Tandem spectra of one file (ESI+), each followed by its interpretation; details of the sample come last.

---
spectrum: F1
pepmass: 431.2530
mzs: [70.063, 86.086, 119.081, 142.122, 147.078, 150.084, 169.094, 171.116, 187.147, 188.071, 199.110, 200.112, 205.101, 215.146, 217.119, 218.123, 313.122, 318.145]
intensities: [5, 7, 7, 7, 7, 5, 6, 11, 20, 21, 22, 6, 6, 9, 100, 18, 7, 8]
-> Likely formula C19H34N4O7 ([M+H]+, ion C19H35N4O7+). Likely class: Polypeptides. This scan alone may not settle the call. tR 1.8 min.
Assigned peaks: 318.145 C16H20N3O4+ loss of C3H15NO3; 217.119 C9H17N2O4+; 205.101 C16H13+; 188.071 C11H10NO2+; 187.147 C14H19+; 171.116 C13H15+; 147.078 C5H11N2O3+; 142.122 C8H16NO+; 119.081 C4H11N2O2+; 70.063 C4H8N+

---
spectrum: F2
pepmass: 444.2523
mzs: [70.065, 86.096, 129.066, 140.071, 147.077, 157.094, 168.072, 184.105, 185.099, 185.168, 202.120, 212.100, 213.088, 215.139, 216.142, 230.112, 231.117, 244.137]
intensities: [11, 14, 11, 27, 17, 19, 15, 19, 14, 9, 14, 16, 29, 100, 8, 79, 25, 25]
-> Likely formula C19H33N5O7 ([M+H]+, ion C19H34N5O7+). tR 1.8 min.
Assigned peaks: 230.112 C9H16N3O4+; 215.139 C10H19N2O3+; 213.088 C9H13N2O4+; 202.120 C8H16N3O3+; 147.077 C5H11N2O3+; 140.071 C7H10NO2+; 129.066 C5H9N2O2+; 86.096 C5H12N+; 70.065 C4H8N+
Candidates for C19H33N5O7 [M+H]+, with the chance of each: 14% CC(C)C(NC(=O)C1CCCN1C(=O)C(NC(=O)C(N)CCC(N)=O)C(C)O)C(=O)O (in silico); 3% CC(C)C(NC(=O)C1CCCN1C(=O)C(CCC(N)=O)NC(=O)C(N)C(C)O)C(=O)O (in silico); 83% other

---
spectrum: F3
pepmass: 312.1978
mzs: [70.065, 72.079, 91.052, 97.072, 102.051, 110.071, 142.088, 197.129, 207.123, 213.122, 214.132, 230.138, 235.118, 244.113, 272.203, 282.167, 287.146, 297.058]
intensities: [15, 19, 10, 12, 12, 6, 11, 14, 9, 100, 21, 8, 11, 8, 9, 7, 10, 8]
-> Ion formula probably C20H26NO2+. This scan alone may not settle the call. Some main peaks are unassigned, so the spectrum may be mixed. tR 1.9 min.

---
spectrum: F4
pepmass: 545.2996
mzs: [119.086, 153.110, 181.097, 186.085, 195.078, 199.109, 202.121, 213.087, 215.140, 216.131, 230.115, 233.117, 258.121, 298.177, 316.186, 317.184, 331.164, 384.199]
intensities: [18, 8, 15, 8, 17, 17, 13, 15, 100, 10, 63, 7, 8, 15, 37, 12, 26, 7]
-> Ion formula probably C23H41N6O9+. This scan alone may not settle the call. tR 2.0 min.
Assigned peaks: 331.164 C13H23N4O6+; 230.115 C9H16N3O4+; 215.140 C10H19N2O3+; 199.109 C9H15N2O3+; 181.097 C9H13N2O2+; 119.086 C9H11+
Candidates for C23H40N6O9 [M+H]+, with the chance of each: 12% CC(C)C(NC(=O)C1CCCN1C(=O)C(NC(=O)C(CCC(N)=O)NC(=O)C(N)C(C)O)C(C)O)C(=O)O (in silico); 88% other

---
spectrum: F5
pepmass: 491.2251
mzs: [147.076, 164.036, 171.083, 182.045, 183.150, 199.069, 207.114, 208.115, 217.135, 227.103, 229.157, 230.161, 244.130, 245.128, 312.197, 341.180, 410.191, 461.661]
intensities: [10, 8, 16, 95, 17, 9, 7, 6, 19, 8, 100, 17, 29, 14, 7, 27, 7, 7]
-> Ion formula probably C22H31N6O7+. Another ion of the same compound would help confirm this. tR 2.0 min.
Assigned peaks: 410.191 C19H28N3O7+ loss of C3H3N3; 245.128 C14H17N2O2+; 217.135 C13H17N2O+; 207.114 C11H15N2O2+; 183.150 C10H19N2O+; 164.036 C8H6NO3+; 147.076 C5H11N2O3+

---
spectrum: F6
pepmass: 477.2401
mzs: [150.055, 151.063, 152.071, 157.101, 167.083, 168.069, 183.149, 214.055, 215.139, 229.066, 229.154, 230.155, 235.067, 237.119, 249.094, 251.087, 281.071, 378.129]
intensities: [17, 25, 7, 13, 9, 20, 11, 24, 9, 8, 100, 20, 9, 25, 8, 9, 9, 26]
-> Likely formula C20H36N4O7S ([M+H]+, ion C20H37N4O7S+). This scan alone may not settle the call. tR 2.1 min.
Assigned peaks: 378.129 C14H24N3O7S+ loss of C6H13N; 281.071 C10H17O7S+ loss of C10H20N4; 229.154 C11H21N2O3+; 215.139 C10H19N2O3+; 183.149 C10H19N2O+; 168.069 C5H14NO3S+; 157.101 C12H13+; 152.071 C8H10NO2+; 150.055 C8H8NO2+

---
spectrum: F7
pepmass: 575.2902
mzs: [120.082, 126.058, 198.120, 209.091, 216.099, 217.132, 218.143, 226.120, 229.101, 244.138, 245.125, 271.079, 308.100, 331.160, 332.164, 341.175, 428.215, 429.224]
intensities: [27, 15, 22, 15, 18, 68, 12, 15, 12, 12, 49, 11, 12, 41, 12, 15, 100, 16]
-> Tentatively NC(=O)CCC(NC(=O)C1CCCN1C(=O)C1CCCN1C(=O)C(N)Cc1ccccc1)C(=O)NC(CO)C(=O)O or a related isomer (C27H38N6O8, [M+H]+). This scan alone may not settle the call. tR 2.1 min.
Assigned peaks: 429.224 C21H29N6O4+ loss of C6H10O4; 244.138 C9H18N5O3+; 217.132 C13H17N2O+; 216.099 C8H14N3O4+; 120.082 C8H10N+
Candidates for C27H38N6O8 [M+H]+, with the chance of each: 59% NC(=O)CCC(NC(=O)C1CCCN1C(=O)C1CCCN1C(=O)C(N)Cc1ccccc1)C(=O)NC(CO)C(=O)O; 41% other

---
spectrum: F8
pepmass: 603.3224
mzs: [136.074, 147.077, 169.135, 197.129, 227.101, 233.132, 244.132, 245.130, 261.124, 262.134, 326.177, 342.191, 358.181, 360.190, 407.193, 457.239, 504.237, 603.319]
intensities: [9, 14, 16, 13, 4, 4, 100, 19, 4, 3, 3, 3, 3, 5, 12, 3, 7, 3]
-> Ion formula probably C29H43N6O8+. This scan alone may not settle the call. tR 2.1 min.
Assigned peaks: 603.319 precursor; 504.237 C25H34N3O8+ loss of C4H9N3; 261.124 C14H17N2O3+; 197.129 C10H17N2O2+; 169.135 C9H17N2O+; 147.077 C5H11N2O3+
Candidates for C29H42N6O8 [M+H]+, with the chance of each: 24% CC(C)C(N)C(=O)N1CCCC1C(=O)NC(Cc1ccc(O)cc1)C(=O)N1CCCC1C(=O)NC(CCC(N)=O)C(=O)O; 3% CC(C)C(NC(=O)C1CCCN1)C(=O)NC(Cc1ccc(O)cc1)C(=O)NC(CCC(N)=O)C(=O)N1CCCC1C(=O)O (in silico); 73% other

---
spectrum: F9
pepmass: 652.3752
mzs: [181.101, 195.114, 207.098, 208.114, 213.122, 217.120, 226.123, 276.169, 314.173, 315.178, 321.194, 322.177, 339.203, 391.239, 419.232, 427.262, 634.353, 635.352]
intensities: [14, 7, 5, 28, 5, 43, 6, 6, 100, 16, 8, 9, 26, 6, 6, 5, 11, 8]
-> Likely formula C30H49N7O9 ([M+H]+, ion C30H50N7O9+). tR 2.2 min.
Assigned peaks: 634.353 C30H48N7O8+ loss of H2O; 391.239 C18H35N2O7+; 226.123 C15H16NO+; 213.122 C10H17N2O3+; 195.114 C10H15N2O2+; 181.101 C14H13+
Candidates for C30H49N7O9 [M+H]+, with the chance of each: 13% CC(C)CC(NC(=O)C1CCCN1C(=O)C(N)CCC(N)=O)C(=O)N1CCCC1C(=O)N1CCCC1C(=O)NC(C(=O)O)C(C)O (in silico); 87% other

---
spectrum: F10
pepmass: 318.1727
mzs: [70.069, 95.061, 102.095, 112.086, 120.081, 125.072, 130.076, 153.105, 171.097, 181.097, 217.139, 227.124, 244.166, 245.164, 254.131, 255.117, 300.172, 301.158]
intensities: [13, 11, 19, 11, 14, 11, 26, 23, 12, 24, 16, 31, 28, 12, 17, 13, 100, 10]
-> Ion formula probably C18H24NO4+. This scan alone may not settle the call. Some main peaks are unassigned, so the spectrum may be mixed. tR 2.2 min.

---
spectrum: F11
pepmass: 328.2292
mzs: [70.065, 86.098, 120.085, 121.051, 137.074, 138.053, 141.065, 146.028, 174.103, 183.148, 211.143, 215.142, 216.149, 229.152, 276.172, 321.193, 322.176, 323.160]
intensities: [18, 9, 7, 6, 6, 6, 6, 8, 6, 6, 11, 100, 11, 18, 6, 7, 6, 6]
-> Ion formula probably C21H30NO2+. The call may need more than this one scan. tR 2.3 min.
Assigned peaks: 276.172 C20H22N+ loss of CH8O2; 215.142 C15H19O+ loss of C6H11NO; 138.053 C7H8NO2+ loss of C14H22; 86.098 C5H12N+; 70.065 C4H8N+
Candidates for C21H29NO2 [M+H]+, with the chance of each: 6% 1-hydroxy-3-methyl-2-[(E)-undec-2-enyl]quinolin-4-one, CCCCCCCCC=CCc1c(C)c(=O)c2ccccc2n1O; 6% CCCCCCC=CCCCCc1cc(O)c2ccccc2[n+]1[O-] (in silico); 88% other

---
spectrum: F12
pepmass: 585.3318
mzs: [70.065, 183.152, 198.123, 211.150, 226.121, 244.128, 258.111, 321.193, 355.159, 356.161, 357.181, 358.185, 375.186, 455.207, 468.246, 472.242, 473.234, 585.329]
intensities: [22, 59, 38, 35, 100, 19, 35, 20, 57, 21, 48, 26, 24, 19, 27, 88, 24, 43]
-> Ion formula probably C26H45N6O9+. This scan alone may not settle the call. tR 2.3 min.
Assigned peaks: 585.329 precursor; 468.246 C21H34N5O7+ loss of C5H11NO2; 455.207 C21H31N2O9+ loss of C5H14N4; 357.181 C15H25N4O6+; 198.123 C9H16N3O2+; 70.065 C4H8N+

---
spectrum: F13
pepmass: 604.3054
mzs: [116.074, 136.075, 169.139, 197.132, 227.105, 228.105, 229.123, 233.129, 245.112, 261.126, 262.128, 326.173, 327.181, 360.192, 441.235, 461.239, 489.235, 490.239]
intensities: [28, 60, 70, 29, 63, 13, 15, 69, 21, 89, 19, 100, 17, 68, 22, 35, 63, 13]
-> [M+H]+ of C29H41N5O9; probably beta-casochemotide-1, CC(C)C(NC(=O)C1CCCN1C(=O)C(N)Cc1ccc(O)cc1)C(=O)NC(CCC(=O)O)C(=O)N1CCCC1C(=O)O or a near isomer. tR 2.3 min.
Assigned peaks: 489.235 C24H33N4O7+ loss of C5H9NO2; 245.112 C10H17N2O5+; 233.129 C13H17N2O2+; 229.123 C15H17O2+; 197.132 C15H17+; 136.075 C8H10NO+
Candidates for C29H41N5O9 [M+H]+, with the chance of each: 73% beta-casochemotide-1, CC(C)C(NC(=O)C1CCCN1C(=O)C(N)Cc1ccc(O)cc1)C(=O)NC(CCC(=O)O)C(=O)N1CCCC1C(=O)O; 27% other

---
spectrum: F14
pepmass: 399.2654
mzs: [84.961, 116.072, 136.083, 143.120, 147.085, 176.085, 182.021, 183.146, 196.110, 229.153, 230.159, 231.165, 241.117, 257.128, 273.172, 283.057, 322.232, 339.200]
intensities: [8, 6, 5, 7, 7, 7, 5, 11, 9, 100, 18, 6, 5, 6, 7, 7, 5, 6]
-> Ion formula probably C19H35N4O5+. This scan alone may not settle the call. tR 2.4 min.
Assigned peaks: 339.200 C16H27N4O4+ loss of C3H8O; 322.232 C14H32N3O5+ loss of C5H3N; 241.117 C11H17N2O4+ loss of C8H18N2O; 229.153 C11H21N2O3+ loss of C8H14N2O2; 196.110 C14H14N+; 182.021 C6H4N3O4+; 116.072 C5H10NO2+
Candidates for C19H34N4O5 [M+H]+, with the chance of each: 10% CCC(C)C(NC(=O)C1CCCN1C(=O)C(NC(=O)C(C)N)C(C)C)C(=O)O; 90% other

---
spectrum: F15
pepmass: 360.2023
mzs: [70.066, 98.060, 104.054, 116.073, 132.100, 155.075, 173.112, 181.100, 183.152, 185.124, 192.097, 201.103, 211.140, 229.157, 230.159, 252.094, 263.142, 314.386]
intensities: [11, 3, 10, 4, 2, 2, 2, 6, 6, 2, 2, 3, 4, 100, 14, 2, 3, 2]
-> Ion formula probably C17H30NO7+. The call may need more than this one scan. tR 2.4 min.
Assigned peaks: 229.157 C16H21O+ loss of CH9NO6; 181.100 C14H13+ loss of C3H17NO7; 70.066 C4H8N+

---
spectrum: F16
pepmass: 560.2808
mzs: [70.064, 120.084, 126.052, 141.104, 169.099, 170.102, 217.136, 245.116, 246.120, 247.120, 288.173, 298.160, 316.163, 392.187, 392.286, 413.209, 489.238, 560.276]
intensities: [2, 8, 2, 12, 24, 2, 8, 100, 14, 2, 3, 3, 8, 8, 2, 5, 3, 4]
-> [M+H]+ of C27H37N5O8; probably CC(N)C(=O)N1CCCC1C(=O)NC(Cc1ccccc1)C(=O)N1CCCC1C(=O)NC(CCC(=O)O)C(=O)O or a near isomer. tR 2.4 min.
Assigned peaks: 560.276 precursor; 413.209 C23H29N2O5+ loss of C4H9N3O3; 392.187 C24H26NO4+ loss of C3H12N4O4; 217.136 C13H17N2O+; 169.099 C8H13N2O2+; 141.104 C7H13N2O+
Candidates for C27H37N5O8 [M+H]+, with the chance of each: 77% CC(N)C(=O)N1CCCC1C(=O)NC(Cc1ccccc1)C(=O)N1CCCC1C(=O)NC(CCC(=O)O)C(=O)O; 23% other

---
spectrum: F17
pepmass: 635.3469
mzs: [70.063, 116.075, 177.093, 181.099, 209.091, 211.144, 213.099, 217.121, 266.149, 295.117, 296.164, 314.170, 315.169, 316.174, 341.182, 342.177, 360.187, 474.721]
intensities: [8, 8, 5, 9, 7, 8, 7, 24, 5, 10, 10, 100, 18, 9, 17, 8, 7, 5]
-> Ion formula probably C30H47N6O9+. This scan alone may not settle the call. tR 2.4 min.
Assigned peaks: 360.187 C14H26N5O6+; 296.164 C19H22NO2+; 211.144 C11H19N2O2+; 209.091 C10H13N2O3+; 181.099 C9H13N2O2+; 177.093 C11H13O2+; 70.063 C4H8N+

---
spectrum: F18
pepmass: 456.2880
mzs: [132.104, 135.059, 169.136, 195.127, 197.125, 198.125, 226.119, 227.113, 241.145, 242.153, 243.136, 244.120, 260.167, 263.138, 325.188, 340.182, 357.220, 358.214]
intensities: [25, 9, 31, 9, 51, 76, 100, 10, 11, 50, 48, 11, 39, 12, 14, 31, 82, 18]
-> Likely formula C21H37N5O6 ([M+H]+, ion C21H38N5O6+). This scan alone may not settle the call. tR 2.4 min.
Assigned peaks: 358.214 C20H28N3O3+ loss of CH10N2O3; 263.138 C14H19N2O3+ loss of C7H19N3O3; 260.167 C16H22NO2+ loss of C5H16N4O4; 242.153 C16H20NO+; 227.113 C9H15N4O3+; 226.119 C10H16N3O3+; 197.125 C5H17N4O4+
Candidates for C21H37N5O6 [M+H]+, with the chance of each: 12% CC(C)CC(NC(=O)C(CCC(N)=O)NC(=O)C1CCCN1C(=O)C(N)C(C)C)C(=O)O (in silico); 4% CCC(C)C(NC(=O)C(CCC(N)=O)NC(=O)C1CCCN1C(=O)C(N)C(C)C)C(=O)O (in silico); 84% other

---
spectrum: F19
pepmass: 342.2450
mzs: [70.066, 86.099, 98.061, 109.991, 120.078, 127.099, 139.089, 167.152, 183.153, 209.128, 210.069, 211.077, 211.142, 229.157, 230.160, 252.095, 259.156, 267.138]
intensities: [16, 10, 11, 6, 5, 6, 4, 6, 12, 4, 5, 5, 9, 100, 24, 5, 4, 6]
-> Ion formula probably C22H32NO2+. This scan alone may not settle the call. tR 2.4 min.
Assigned peaks: 229.157 C16H21O+ loss of C6H11NO; 98.061 C5H8NO+; 70.066 C4H8N+

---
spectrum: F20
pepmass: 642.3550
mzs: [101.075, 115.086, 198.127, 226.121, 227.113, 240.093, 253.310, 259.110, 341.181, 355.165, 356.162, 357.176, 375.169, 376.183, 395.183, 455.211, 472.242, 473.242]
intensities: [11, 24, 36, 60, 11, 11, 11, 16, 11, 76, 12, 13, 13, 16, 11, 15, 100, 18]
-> Ion formula probably C28H48N7O10+. This scan alone may not settle the call. tR 2.4 min.
Assigned peaks: 395.183 C19H27N2O7+; 355.165 C15H23N4O6+; 240.093 C5H14N5O6+; 198.127 C14H16N+; 115.086 C5H11N2O+

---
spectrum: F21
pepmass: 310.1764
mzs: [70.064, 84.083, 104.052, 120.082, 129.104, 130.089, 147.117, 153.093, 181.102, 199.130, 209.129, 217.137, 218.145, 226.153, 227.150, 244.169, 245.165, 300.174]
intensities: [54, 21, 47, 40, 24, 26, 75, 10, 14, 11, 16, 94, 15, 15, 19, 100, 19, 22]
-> Ion formula probably C15H24N3O4+. The call may need more than this one scan. tR 2.5 min.

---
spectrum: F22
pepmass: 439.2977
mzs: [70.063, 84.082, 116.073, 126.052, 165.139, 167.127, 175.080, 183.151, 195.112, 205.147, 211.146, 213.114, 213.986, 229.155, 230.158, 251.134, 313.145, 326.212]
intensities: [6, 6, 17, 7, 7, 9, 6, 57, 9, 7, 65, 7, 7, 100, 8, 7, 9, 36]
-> Likely formula C22H38N4O5 ([M+H]+, ion C22H39N4O5+). This scan alone may not settle the call. tR 2.5 min.
Assigned peaks: 326.212 C21H28NO2+ loss of CH11N3O3; 251.134 C8H19N4O5+ loss of C14H20; 229.155 C11H21N2O3+; 195.112 C10H15N2O2+; 183.151 C10H19N2O+; 165.139 C10H17N2+; 84.082 C5H10N+; 70.063 C4H8N+

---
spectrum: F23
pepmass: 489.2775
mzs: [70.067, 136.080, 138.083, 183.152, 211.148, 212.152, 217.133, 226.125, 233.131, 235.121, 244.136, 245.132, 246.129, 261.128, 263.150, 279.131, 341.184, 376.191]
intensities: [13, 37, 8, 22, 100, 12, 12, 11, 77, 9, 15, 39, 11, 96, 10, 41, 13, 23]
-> Ion formula probably C25H37N4O6+. This scan alone may not settle the call. tR 2.5 min.
Assigned peaks: 376.191 C24H26NO3+ loss of CH11N3O3; 261.128 C19H17O+; 246.129 C18H16N+; 245.132 C19H17+; 226.125 C15H16NO+; 217.133 C13H17N2O+; 211.148 C16H19+; 70.067 C4H8N+
Candidates for C25H36N4O6 [M+H]+, with the chance of each: 18% CC(C)CC(N)C(=O)N1CCCC1C(=O)NC(Cc1ccc(O)cc1)C(=O)N1CCCC1C(=O)O; 3% CCC(C)C(N)C(=O)N1CCCC1C(=O)NC(Cc1ccc(O)cc1)C(=O)N1CCCC1C(=O)O (in silico); 79% other

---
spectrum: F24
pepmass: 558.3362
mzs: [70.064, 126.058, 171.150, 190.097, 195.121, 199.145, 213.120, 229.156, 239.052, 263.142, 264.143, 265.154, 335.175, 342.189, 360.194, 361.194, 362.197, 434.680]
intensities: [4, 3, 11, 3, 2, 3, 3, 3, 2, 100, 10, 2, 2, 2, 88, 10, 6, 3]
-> [M+H]+ of C29H43N5O6; probably CC(C)C(N)C(=O)NC(C(=O)N1CCCC1C(=O)N1CCCC1C(=O)NC(Cc1ccccc1)C(=O)O)C(C)C or a near isomer. tR 2.8 min.
Assigned peaks: 360.194 C19H26N3O4+ loss of C10H18N2O2; 171.150 C9H19N2O+; 70.064 C4H8N+
Candidates for C29H43N5O6 [M+H]+, with the chance of each: 77% CC(C)C(N)C(=O)NC(C(=O)N1CCCC1C(=O)N1CCCC1C(=O)NC(Cc1ccccc1)C(=O)O)C(C)C; 23% other

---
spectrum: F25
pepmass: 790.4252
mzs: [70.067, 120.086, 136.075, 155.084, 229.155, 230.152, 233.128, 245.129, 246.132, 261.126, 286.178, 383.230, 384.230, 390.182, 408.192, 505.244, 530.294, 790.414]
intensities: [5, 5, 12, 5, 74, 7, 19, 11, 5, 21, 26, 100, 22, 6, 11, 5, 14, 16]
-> Tentatively CCC(C)C(NC(=O)C1CCCN1C(=O)CNC(=O)C1CCCN1C(=O)C(Cc1ccccc1)NC(=O)C1CCCN1C(=O)C(N)Cc1ccc(O)cc1)C(=O)O or a related isomer (C41H55N7O9, [M+H]+). tR 3.1 min.
Assigned peaks: 790.414 precursor; 245.129 C14H17N2O2+; 233.128 C13H17N2O2+; 229.155 C11H21N2O3+; 155.084 C12H11+; 136.075 C8H10NO+; 70.067 C4H8N+
Candidates for C41H55N7O9 [M+H]+, with the chance of each: 68% CCC(C)C(NC(=O)C1CCCN1C(=O)CNC(=O)C1CCCN1C(=O)C(Cc1ccccc1)NC(=O)C1CCCN1C(=O)C(N)Cc1ccc(O)cc1)C(=O)O; 32% other

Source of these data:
Organism or sample type: Pseudomonas aeruginosa
Instrument: microTOF LC
Study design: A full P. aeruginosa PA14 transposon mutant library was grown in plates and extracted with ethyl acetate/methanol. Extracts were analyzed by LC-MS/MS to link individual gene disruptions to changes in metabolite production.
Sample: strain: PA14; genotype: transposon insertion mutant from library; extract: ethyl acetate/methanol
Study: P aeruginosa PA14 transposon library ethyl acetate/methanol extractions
